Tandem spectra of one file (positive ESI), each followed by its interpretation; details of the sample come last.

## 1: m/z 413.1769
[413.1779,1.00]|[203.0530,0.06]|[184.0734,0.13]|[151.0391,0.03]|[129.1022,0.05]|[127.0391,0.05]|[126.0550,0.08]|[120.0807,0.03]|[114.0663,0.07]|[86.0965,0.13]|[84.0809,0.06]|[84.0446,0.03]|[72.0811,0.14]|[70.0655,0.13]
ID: Fragments with one fitting formula: 127.0391 C6H7O3+, 120.0807 C8H10N+, 86.0965 C5H12N+, 84.0809 C5H10N+, 84.0446 C4H6NO+, 72.0811 C4H10N+, 70.0655 C4H8N+. Commonly read as 120.0807 (phenylalanine immonium), 84.0809 (lysine or pipecolate immonium), 84.0446 (glutamate or glutamine fragment), though other structures fit. It comes off at 126 s.

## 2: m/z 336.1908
[207.0654,0.35] <C11H11O4+>|[171.1128,0.34] <C8H15N2O2+>|[166.0862,0.22] <C9H12NO2+>|[163.0391,0.60] <C9H7O3+>|[160.0756,0.18] <C10H10NO+>|[143.1180,1.00] <C7H15N2O+>|[129.1020,0.14] <C6H13N2O+>|[120.0808,0.31] <C8H10N+>|[105.0335,0.17] <C7H5O+>|[86.0965,0.32] <C5H12N+>|[84.0810,0.15] <C5H10N+>|[84.0445,0.19] <C4H6NO+>|[72.0811,0.81] <C4H10N+>|[70.0655,0.29] <C4H8N+>
ID: Tentatively Ala-Val-Phe, CC(N)C(=O)NC(C(=O)NC(Cc1ccccc1)C(=O)O)C(C)C or a related isomer (C17H25N3O4, [M+H]+). (p = 0.50). It comes off at 126 s.
Possible structures for C17H25N3O4 [M+H]+ (probability): Gly-Leu-Phe, CC(C)CC(NC(=O)CN)C(=O)NC(Cc1ccccc1)C(=O)O 0.08; Ala-Val-Phe, CC(N)C(=O)NC(C(=O)NC(Cc1ccccc1)C(=O)O)C(C)C 0.06; Val-Ala-Phe, CC(NC(=O)C(N)C(C)C)C(=O)NC(Cc1ccccc1)C(=O)O 0.04; not listed 0.82

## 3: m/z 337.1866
[337.1865,0.63] <C16H25N4O4+ precursor>|[320.1599,0.07] <C16H22N3O4+ loss of NH3>|[278.1367,0.04]|[208.0685,0.13]|[207.0651,1.00] <C11H11O4+>|[176.0423,0.03]|[175.0389,0.27] <C10H7O3+>|[157.1084,0.03]|[147.0440,0.04] <C9H7O2+>|[131.1290,0.07] <C5H15N4+>|[119.0490,0.03]|[115.0865,0.05] <C5H11N2O+>|[114.1025,0.17] <C5H12N3+>|[72.0810,0.03]
ID: Tentatively Sinapoylagmatine, COc1cc(C=CC(=O)NCCCCN=C(N)N)cc(OC)c1O (C16H24N4O4, [M+H]+). (p = 0.64). It comes off at 122 s.
Possible structures for C16H24N4O4 [M+H]+ (probability): Sinapoylagmatine, COc1cc(C=CC(=O)NCCCCN=C(N)N)cc(OC)c1O 0.64; not listed 0.36

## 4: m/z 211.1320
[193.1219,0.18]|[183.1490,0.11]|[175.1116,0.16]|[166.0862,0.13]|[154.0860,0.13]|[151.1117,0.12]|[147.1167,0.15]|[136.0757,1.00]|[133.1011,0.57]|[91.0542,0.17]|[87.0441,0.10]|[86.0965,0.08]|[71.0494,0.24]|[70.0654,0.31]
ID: Precursor loses H2O to 193.1219, 2 H2O to 175.1116, C2H4O2 to 151.1117, CH2O2 + H2O to 147.1167. Fragments with one fitting formula: 147.1167 C11H15+, 133.1011 C10H13+, 91.0542 C7H7+, 87.0441 C4H7O2+, 86.0965 C5H12N+, 71.0494 C4H7O+. Commonly read as 91.0542 (benzyl or tropylium), though other structures fit. It comes off at 122 s.

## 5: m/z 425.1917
[425.1917,1.00] <C20H29N2O8+ precursor>|[366.1736,0.04]|[365.1707,0.15] <C18H25N2O6+ loss of C2H4O2>|[363.1915,0.09] <C19H27N2O5+ loss of CH2O3>|[323.1596,0.06] <C16H23N2O5+>|[281.1491,0.07] <C14H21N2O4+>|[147.0916,0.22] <C9H11N2+>|[136.0757,0.05] <C8H10NO+>|[127.0391,0.04] <C6H7O3+>|[120.0807,0.05] <C8H10N+>|[86.0965,0.08] <C5H12N+>|[84.0445,0.04] <C4H6NO+>|[72.0811,0.05] <C4H10N+>|[70.0654,0.07] <C4H8N+>
ID: Ion formula probably C20H29N2O8+. (p = 0.70). It comes off at 127 s.

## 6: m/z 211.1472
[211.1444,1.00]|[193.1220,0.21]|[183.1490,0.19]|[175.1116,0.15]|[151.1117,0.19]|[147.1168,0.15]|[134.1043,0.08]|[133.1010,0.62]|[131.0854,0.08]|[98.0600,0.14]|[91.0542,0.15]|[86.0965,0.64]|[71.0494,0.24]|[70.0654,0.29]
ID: Precursor loses C6H6 to 133.1010. Fragments with one fitting formula: 147.1168 C11H15+, 133.1010 C10H13+, 131.0854 C10H11+, 91.0542 C7H7+. Commonly read as 91.0542 (benzyl or tropylium), though other structures fit. It comes off at 126 s.

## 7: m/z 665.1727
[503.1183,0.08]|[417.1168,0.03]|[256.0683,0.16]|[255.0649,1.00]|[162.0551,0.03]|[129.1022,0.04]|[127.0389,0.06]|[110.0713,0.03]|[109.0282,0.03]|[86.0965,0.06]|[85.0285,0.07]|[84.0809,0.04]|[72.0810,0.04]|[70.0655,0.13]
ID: Fragments with one fitting formula: 86.0965 C5H12N+, 85.0285 C4H5O2+, 70.0655 C4H8N+. It comes off at 126 s.

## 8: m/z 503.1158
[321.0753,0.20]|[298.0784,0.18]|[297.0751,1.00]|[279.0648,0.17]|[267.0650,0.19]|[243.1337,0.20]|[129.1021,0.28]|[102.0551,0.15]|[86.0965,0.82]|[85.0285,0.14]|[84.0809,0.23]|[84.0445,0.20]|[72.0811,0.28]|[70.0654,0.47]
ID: Fragments with one fitting formula: 102.0551 C4H8NO2+, 86.0965 C5H12N+, 85.0285 C4H5O2+, 84.0809 C5H10N+, 84.0445 C4H6NO+, 72.0811 C4H10N+, 70.0654 C4H8N+. Commonly read as 86.0965 (leucine or isoleucine immonium), 84.0809 (lysine or pipecolate immonium), 84.0445 (glutamate or glutamine fragment), though other structures fit. It comes off at 124 s.

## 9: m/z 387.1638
[208.1412,0.15]|[207.1379,0.90] <C13H19O2+>|[207.0651,0.19] <C11H11O4+>|[189.1272,0.38] <C13H17O+>|[165.1273,0.18] <C11H17O+>|[163.1116,0.13] <C11H15O+>|[161.1324,0.28] <C12H17+>|[149.0961,0.69] <C10H13O+>|[135.1167,0.30] <C10H15+>|[123.0803,0.52] <C8H11O+>|[119.0854,0.21] <C9H11+>|[113.0596,0.27] <C6H9O2+>|[95.0855,1.00] <C7H11+>|[85.0648,0.22] <C5H9O+>
ID: Ion formula probably C18H27O9+. A better scan would help confirm this. (p = 0.81). It comes off at 125 s.

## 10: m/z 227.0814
[227.0815,1.00] <C13H11N2O2+ precursor>|[208.0968,0.07]|[200.0899,0.11]|[199.0864,0.78] <C12H11N2O+ loss of CO>|[180.1018,0.13]|[177.0544,0.08]|[168.1016,0.11]|[150.0908,0.22]|[149.0960,0.05]|[105.0335,0.15] <C7H5O+>|[96.0888,0.11]|[95.0855,0.10]|[87.0440,0.05]|[85.0649,0.07]
ID: Ion C13H11N2O2+, likely [M+H]+ of C13H10N2O2; structure open. (p = 0.81). It comes off at 125 s.

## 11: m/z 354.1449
[354.1457,0.11] <C19H20N3O4+ precursor>|[310.1541,0.09] <C18H20N3O2+ loss of CO2>|[281.1280,0.17] <C17H17N2O2+ loss of C2H3NO2>|[275.1173,0.10] <C18H15N2O+ loss of CH5NO3>|[225.0870,0.15] <C10H13N2O4+>|[197.0807,0.12] <C10H13O4+>|[179.0702,0.46] <C10H11O3+>|[163.0867,0.10] <C9H11N2O+>|[152.0706,0.21] <C8H10NO2+>|[150.0550,0.27] <C8H8NO2+>|[147.0441,0.08] <C9H7O2+>|[130.0651,0.15] <C9H8N+>|[105.0335,1.00] <C7H5O+>|[86.0966,0.08] <C5H12N+>
ID: Ion C19H20N3O4+, likely [M+H]+ of C19H19N3O4; structure open. (p = 0.77). It comes off at 126 s.

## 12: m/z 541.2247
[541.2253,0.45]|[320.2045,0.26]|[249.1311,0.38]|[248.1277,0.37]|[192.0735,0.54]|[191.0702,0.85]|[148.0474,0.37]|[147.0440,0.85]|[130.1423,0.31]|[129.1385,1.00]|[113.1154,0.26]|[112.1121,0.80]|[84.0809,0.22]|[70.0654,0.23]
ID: Fragments with one fitting formula: 129.1385 C7H17N2+, 112.1121 C7H14N+, 84.0809 C5H10N+, 70.0654 C4H8N+. Commonly read as 84.0809 (lysine or pipecolate immonium), 70.0654 (proline immonium), though other structures fit. It comes off at 127 s.

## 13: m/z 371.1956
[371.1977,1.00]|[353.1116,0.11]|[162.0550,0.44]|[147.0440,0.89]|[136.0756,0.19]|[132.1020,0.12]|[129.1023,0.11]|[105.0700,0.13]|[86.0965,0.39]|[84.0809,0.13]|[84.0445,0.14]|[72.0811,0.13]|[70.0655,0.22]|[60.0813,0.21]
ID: Fragments with one fitting formula: 132.1020 C6H14NO2+, 105.0700 C8H9+, 86.0965 C5H12N+, 84.0809 C5H10N+, 84.0445 C4H6NO+, 72.0811 C4H10N+, 70.0655 C4H8N+, 60.0813 C3H10N+. Commonly read as 86.0965 (leucine or isoleucine immonium), 84.0445 (glutamate or glutamine fragment), 70.0655 (proline immonium), though other structures fit. Ranked ion formulas (unconfirmed): C21H27N2O4+ (score 0.47, explains 84%). It comes off at 123 s.

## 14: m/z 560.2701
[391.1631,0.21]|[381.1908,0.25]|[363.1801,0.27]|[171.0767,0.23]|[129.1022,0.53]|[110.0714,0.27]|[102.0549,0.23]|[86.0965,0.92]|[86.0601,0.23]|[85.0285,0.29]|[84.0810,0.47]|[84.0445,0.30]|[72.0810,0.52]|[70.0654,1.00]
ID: Fragments with one fitting formula: 102.0549 C4H8NO2+, 86.0965 C5H12N+, 86.0601 C4H8NO+, 85.0285 C4H5O2+, 84.0810 C5H10N+, 84.0445 C4H6NO+, 72.0810 C4H10N+, 70.0654 C4H8N+. Commonly read as 86.0965 (leucine or isoleucine immonium), 84.0810 (lysine or pipecolate immonium), 84.0445 (glutamate or glutamine fragment), though other structures fit. It comes off at 124 s.

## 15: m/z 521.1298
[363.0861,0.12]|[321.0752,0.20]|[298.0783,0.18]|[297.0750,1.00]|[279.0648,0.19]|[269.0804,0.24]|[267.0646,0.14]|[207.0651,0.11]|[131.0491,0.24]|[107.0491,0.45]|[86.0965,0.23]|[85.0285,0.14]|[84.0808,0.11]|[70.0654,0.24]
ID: Fragments with one fitting formula: 86.0965 C5H12N+, 85.0285 C4H5O2+, 84.0808 C5H10N+, 70.0654 C4H8N+. Commonly read as 86.0965 (leucine or isoleucine immonium), 70.0654 (proline immonium), though other structures fit. Ranked ion formulas (unconfirmed): C25H21N4O9+ (score 0.17, explains 100%). It comes off at 123 s.

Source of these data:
Sample origin: Mus musculus
Instrument: Q Exactive
Study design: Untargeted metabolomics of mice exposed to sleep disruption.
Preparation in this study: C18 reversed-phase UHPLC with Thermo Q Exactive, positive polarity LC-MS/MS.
Strain: C57BL/6N
Method: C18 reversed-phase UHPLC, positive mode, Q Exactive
Treatment: sleep disruption (group not specified)
Title: ONR MouseStudy
Repository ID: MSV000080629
